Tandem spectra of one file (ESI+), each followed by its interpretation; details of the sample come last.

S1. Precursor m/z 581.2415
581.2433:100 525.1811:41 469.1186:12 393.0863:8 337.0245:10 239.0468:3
Tentative formulas, best first: C23H42NaO15+ (score 0.13, explains 100%). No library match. Elutes at 158 s.

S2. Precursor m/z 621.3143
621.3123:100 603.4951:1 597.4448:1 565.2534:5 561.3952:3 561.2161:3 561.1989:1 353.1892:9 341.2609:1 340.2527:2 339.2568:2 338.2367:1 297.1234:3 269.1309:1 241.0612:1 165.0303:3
Tentative composition C33H51O7P2+. Elutes at 159 s.
Ranked candidates for C33H50O7P2 [M+H]+: CC(C)(C)c1ccc(OP2(=O)OCC3(CO2)COP(=O)(c2ccc(C(C)(C)C)cc2C(C)(C)C)OC3)c(C(C)(C)C)c1 (in silico) (14%); other (86%)
Fragment ions: 165.0303 = C5H10O4P+; 241.0612 = C11H14O4P+; 297.1234 = C15H22O4P+; 353.1892 = C19H30O4P+; 621.3123 = C33H51O7P2+ precursor

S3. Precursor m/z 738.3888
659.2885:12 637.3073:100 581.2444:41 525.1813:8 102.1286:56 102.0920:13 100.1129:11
Fragments with one fitting formula: 102.1286 C6H16N+, 102.0920 C5H12NO+, 100.1129 C6H14N+. No formula scored well. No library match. Elutes at 162 s.

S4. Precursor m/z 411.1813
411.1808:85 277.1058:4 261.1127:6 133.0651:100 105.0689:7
Tentative composition C24H27O6+. Elutes at 171 s.
Ranked candidates for C24H26O6 [M+H]+: CCc1ccc(C(=O)OC2COC3C(OC(=O)c4ccc(CC)cc4)COC23)cc1 (5%); Cc1cc(C)cc(C(=O)OC2COC3C2OC2OC(c4cc(C)cc(C)c4)OC23)c1 (in silico) (4%); Cc1cc(C)cc(C(=O)OC2COC3C(OC(=O)c4cc(C)cc(C)c4)COC23)c1 (in silico) (3%); other (88%)
Fragment ions: 105.0689 = C8H9+; 133.0651 = C9H9O+; 261.1127 = C15H17O4+; 277.1058 = C15H17O5+; 411.1808 = C24H27O6+ precursor

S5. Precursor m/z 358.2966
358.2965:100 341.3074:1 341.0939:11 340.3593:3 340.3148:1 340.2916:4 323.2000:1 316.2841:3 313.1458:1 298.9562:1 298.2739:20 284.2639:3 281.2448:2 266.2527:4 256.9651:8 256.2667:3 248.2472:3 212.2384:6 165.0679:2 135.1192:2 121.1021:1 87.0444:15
Neutral losses: C2H2O to 316.2841, C2H4O2 to 298.2739, C6H10O4 to 212.2384. Fragments with one fitting formula: 121.1021 C9H13+, 87.0444 C4H7O2+. No formula scored well. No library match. Elutes at 175 s.

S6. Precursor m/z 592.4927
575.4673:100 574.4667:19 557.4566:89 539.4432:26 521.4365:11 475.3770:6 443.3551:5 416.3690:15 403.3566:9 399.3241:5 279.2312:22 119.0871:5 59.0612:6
C36H66NO5+; most likely C36H62O5 as [M+NH4]+. No structure assigned. Elutes at 177 s.
Fragment ions: 279.2312 = C18H31O2+; 403.3566 = C27H47O2+; 475.3770 = C30H51O4+; 521.4365 = C36H57O2+; 539.4432 = C36H59O3+; 557.4566 = C36H61O4+; 575.4673 = C36H63O5+

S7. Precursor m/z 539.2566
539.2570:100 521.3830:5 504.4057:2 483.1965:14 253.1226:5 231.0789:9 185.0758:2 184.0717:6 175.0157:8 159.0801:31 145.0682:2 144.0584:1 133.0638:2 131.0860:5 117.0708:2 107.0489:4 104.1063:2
Fragments with one fitting formula: 131.0860 C10H11+, 117.0708 C9H9+. No formula scored well. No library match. Elutes at 179 s.

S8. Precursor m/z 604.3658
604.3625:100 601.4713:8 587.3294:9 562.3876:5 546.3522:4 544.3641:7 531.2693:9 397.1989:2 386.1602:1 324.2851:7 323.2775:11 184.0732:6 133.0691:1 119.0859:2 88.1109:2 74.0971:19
Fragments with one fitting formula: 119.0859 C9H11+, 88.1109 C5H14N+, 74.0971 C4H12N+. No formula scored well. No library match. Elutes at 182 s.

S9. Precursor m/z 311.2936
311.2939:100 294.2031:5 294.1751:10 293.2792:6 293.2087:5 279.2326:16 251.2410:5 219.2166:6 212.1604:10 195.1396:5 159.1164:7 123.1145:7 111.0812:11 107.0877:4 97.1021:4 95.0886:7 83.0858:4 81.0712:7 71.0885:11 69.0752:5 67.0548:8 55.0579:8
Tentative composition C20H39O2+. Elutes at 187 s.

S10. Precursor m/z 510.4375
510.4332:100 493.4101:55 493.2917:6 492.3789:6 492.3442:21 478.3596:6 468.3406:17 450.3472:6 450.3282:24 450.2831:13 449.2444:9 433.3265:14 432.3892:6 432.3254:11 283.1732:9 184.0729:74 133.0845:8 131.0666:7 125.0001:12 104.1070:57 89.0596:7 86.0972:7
Neutral losses: NH3 to 493.4101. Fragments with one fitting formula: 104.1070 C5H14NO+, 89.0596 C4H9O2+, 86.0972 C5H12N+. Commonly read as 104.1070 (choline), though other structures fit. No formula scored well. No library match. Elutes at 188 s.

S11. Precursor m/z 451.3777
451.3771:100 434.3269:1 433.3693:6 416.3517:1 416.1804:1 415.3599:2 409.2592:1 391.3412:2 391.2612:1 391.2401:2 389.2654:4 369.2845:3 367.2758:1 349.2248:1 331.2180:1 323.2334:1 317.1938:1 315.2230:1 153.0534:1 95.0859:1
Tentative composition C28H51O4+. Elutes at 189 s.

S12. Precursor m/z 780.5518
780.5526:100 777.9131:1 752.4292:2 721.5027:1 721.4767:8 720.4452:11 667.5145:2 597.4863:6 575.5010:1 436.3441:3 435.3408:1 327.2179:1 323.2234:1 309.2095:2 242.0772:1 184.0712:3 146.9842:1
Tentative composition C44H79NO8P+. Elutes at 195 s.
Fragment ions: 146.9842 = C4H4O4P+; 242.0772 = C7H17NO6P+; 309.2095 = C21H27NO+•; 323.2234 = C19H31O4+; 327.2179 = C18H31O5+; 436.3441 = C26H46NO4+; 575.5010 = C37H67O4+; 721.4767 = C41H70O8P+; 780.5526 = C44H79NO8P+ precursor

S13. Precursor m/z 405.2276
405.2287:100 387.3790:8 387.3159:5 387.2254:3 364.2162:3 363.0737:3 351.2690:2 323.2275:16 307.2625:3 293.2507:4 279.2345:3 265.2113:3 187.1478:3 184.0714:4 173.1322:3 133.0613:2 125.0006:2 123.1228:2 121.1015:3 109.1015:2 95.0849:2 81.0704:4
Fragments with one fitting formula: 173.1322 C13H17+, 121.1015 C9H13+, 109.1015 C8H13+, 95.0849 C7H11+, 81.0704 C6H9+. No formula scored well. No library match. Elutes at 201 s.

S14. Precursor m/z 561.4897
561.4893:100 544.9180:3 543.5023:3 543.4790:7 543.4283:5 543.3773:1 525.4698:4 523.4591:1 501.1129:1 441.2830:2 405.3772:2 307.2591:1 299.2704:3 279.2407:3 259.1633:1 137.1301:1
Tentative composition C36H65O4+. Elutes at 207 s.

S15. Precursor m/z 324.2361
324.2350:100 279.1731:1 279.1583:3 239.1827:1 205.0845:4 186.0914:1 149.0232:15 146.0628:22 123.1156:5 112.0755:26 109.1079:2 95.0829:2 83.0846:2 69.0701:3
Fragments with one fitting formula: 83.0846 C6H11+, 69.0701 C5H9+. No formula scored well. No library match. Elutes at 212 s.

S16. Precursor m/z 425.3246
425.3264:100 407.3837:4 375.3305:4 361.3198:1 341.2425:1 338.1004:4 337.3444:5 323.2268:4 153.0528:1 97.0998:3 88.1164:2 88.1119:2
The ion is C23H46NaO5+. Another ion of the same compound would help confirm this. Elutes at 213 s.

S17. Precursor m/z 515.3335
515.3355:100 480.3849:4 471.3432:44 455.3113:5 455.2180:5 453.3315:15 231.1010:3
Tentative composition C29H48NaO6+. Elutes at 213 s.
Fragment ions: 231.1010 = C14H15O3+; 453.3315 = C28H46NaO3+; 455.3113 = C27H44NaO4+; 471.3432 = C28H48NaO4+; 515.3355 = C29H48NaO6+ precursor

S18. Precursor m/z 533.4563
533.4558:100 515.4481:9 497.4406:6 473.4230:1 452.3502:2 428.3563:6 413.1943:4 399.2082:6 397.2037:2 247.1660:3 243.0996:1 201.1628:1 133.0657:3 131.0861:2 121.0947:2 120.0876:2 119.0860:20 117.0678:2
Tentative composition C34H61O4+. This scan alone may not settle the call. Elutes at 215 s.
Fragment ions: 119.0860 = C9H11+; 131.0861 = C10H11+; 133.0657 = C9H9O+; 201.1628 = C15H21+; 515.4481 = C34H59O3+; 533.4558 = C34H61O4+ precursor

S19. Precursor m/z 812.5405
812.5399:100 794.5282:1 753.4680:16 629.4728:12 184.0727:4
Tentative composition C42H80NNaO10P+. Class: Glycerophospholipids. Another ion of the same compound would help confirm this. Elutes at 219 s.
Fragment ions: 753.4680 = C39H71NaO10P+; 794.5282 = C42H78NNaO9P+; 812.5399 = C42H80NNaO10P+ precursor

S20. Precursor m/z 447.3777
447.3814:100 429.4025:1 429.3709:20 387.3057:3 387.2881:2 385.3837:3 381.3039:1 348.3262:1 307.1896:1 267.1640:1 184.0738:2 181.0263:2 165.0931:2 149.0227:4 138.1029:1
Tentative formulas, best first: C24H51N2O5+ (score 0.25, explains 44%). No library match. Elutes at 221 s.

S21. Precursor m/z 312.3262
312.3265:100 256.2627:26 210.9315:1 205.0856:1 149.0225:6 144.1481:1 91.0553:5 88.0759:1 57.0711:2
Tentative composition C20H42NO+. Elutes at 225 s.
Fragment ions: 88.0759 = C4H10NO+; 256.2627 = C16H34NO+; 312.3265 = C20H42NO+ precursor

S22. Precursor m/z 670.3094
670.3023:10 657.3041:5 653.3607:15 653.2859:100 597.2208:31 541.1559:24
No formula scored well. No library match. Elutes at 226 s.

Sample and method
Preparation in this study: Serum lipid extraction.
Sample: method: LC-QTOF positive mode; run type: pooled QC
Project: Metabolomics Workbench ST000688 - GNPS - Biomarkers for different types of Multiple Scelerosis (MS) (BMS vs SPMS lipidomics)
Keywords: Metabolomics Workbench, ST000688, MS analysis
